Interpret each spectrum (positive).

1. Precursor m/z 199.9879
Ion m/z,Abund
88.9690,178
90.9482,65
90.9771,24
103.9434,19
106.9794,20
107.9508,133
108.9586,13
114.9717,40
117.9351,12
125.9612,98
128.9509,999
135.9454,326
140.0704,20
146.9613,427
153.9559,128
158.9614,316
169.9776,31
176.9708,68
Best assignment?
Likely inorganic or metal-containing ion. Estimated probability 0.80. Retention time: 215 s.

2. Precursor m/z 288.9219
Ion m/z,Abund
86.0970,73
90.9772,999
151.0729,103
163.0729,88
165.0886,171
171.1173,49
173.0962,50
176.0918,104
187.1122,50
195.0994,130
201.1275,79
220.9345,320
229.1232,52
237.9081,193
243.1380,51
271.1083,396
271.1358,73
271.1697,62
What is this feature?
Likely inorganic or metal-containing ion. A better scan would help confirm this. Estimated probability 0.78. Retention time: 216 s.

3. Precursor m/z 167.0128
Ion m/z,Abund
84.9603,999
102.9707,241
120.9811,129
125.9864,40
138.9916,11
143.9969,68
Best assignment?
Likely inorganic or metal-containing ion. Estimated probability 0.80. Retention time: 218 s.

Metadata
Source given for the study: environmental samples
Instrument: Q Exactive
Preparation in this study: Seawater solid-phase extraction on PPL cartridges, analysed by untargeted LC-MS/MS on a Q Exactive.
Material: coastal sea water DOM
Extract: PPL solid-phase extraction
Project: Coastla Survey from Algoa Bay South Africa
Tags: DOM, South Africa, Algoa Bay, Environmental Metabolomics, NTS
